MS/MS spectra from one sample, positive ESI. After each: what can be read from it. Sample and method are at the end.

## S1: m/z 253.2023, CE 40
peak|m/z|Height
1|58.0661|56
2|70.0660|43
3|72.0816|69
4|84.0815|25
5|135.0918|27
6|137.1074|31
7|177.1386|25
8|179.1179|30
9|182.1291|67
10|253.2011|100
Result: Small ions: 137.1074 C8H13N2+, 72.0816 C4H10N+, 70.0660 C4H8N+. Often a marker: 70.0660 (proline immonium); isomers are possible. The spectrum may be mixed. Elutes at 4.5 min.

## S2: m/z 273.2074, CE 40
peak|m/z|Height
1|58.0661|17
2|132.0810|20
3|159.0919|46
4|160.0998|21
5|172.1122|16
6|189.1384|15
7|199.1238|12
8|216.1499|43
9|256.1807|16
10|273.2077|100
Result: Neutral losses: NH3 to 256.1807. Small ions: 132.0810 C9H10N+. Elutes at 4.5 min.

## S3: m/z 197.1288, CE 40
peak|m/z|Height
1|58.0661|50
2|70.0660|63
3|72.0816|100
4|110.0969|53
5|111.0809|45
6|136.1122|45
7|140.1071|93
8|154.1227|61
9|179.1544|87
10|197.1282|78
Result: Neutral losses: HNCO to 154.1227. Ion C10H17N2O2+, likely [M+H]+ of C10H16N2O2; structure open. Confidence 0.75. The spectrum may be mixed. Elutes at 4.5 min.

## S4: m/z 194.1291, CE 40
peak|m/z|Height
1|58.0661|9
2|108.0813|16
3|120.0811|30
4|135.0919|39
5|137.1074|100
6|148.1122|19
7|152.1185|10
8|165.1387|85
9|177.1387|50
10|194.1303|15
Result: Ion formula probably C10H16N3O+. Confidence 0.90. The spectrum may be mixed. Elutes at 4.5 min.
Chance of each structure for C10H15N3O [M+H]+: Sabcomeline, CON=C(C#N)C1CN2CCC1CC2, p=26%; other, p=74%

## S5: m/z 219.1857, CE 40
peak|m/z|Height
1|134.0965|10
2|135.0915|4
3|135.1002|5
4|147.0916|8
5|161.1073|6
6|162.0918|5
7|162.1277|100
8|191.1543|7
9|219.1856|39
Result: Ion formula probably C14H23N2+. The call may need more than this one scan. Confidence 0.81. The spectrum may be mixed. Elutes at 4.4 min.

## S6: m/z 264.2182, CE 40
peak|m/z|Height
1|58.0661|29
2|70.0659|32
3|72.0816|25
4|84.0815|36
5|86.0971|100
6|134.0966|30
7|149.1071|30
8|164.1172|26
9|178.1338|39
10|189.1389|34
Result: Small ions: 86.0971 C5H12N+, 72.0816 C4H10N+. Often a marker: 86.0971 (leucine or isoleucine immonium); isomers are possible. The spectrum may be mixed. Elutes at 4.4 min.

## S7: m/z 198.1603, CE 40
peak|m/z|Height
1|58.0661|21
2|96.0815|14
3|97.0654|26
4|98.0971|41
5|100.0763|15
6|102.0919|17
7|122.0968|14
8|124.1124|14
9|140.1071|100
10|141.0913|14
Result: Ion formula probably C10H20N3O+. Confidence 0.72. The spectrum may be mixed. Elutes at 4.5 min.

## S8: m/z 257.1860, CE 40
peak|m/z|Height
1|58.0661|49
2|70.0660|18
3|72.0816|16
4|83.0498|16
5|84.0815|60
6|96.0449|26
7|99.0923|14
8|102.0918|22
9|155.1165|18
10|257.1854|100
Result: Small ions: 102.0918 C5H12NO+, 96.0449 C5H6NO+, 84.0815 C5H10N+. Often a marker: 84.0815 (lysine or pipecolate immonium); isomers are possible. The spectrum may be mixed. Elutes at 4.5 min.

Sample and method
Sample origin: Mus musculus
MS platform: Thermo Q Exactive Plus Orbitrap
Sample: genotype: Fgf21 floxed control (wild type); material: heart; time: 8 weeks post-surgery; method: positive ion mode, reversed phase C18; treatment: transverse aortic constriction; sample source: Heart
Study: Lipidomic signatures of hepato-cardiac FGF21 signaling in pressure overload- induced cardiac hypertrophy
